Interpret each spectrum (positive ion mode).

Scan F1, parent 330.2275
S [over 40%]: 102.0912 [C5H12NO+] 123.1170 [C9H15+]. M [10 to 40%]: 81.0713 86.0975 [C5H12N+] 101.0263 120.0800 [C8H10N+] 128.1073 [C7H14NO+] 149.0584 165.0556 [C9H9O3+ (C8H23NO2 lost)] 179.0704 [C10H11O3+ (C7H21NO2 lost)] 207.0654 211.0586 253.0717 330.2289 [C17H32NO5+ (precursor)].
Call: Best ion formula, uncertain: C17H32NO5+. Retention 205 s.
Ranked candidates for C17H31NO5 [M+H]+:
  COC(=O)C=CC(OC)OCCN1C(C)(C)CC(O)CC1(C)C: 11%
  none of these: 89%

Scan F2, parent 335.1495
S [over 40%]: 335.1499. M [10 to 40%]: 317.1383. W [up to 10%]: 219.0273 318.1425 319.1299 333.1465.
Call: Neutral losses: H2O to 317.1383. Candidate ion formulas, none certain: C18H23O6+ (42% of fragment height). The first would be C18H22O6 as [M+H]+. Retention 198 s.

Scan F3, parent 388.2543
S [over 40%]: 89.0601 [C4H9O2+ (piece *CCOCCO)] 133.0861. M [10 to 40%]: 177.1120 371.2284 [C16H35O9+ (NH3 lost)]. W [up to 10%]: 87.0451 107.0711 134.0903 283.1752 [C12H27O7+ (piece *OCCOCCOCCOCCOCCOCCO)] 327.2043.
Call: [M+NH4]+ of C16H34O9, probably Octaethylene glycol, OCCOCCOCCOCCOCCOCCOCCOCCO. Class: Organooxygen compounds. Retention 198 s.
Ranked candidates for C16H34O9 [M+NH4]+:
  Octaethylene glycol, OCCOCCOCCOCCOCCOCCOCCOCCO: 90%
  none of these: 10%

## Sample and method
Source given for the study: food metagenome
MS platform: maXis
Preparation in this study: Standard ethanol extraction of liquid foods; C18 reversed-phase UHPLC on a Bruker maXis Impact, positive polarity data-dependent MS/MS.
Method: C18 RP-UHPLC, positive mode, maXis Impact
Extract: ethanol
Data set: GFOP - Food - Plate8 normalLQ
Tags: Global FoodOmics, GFOP, food, beverage, liquid, metabolome
Accession: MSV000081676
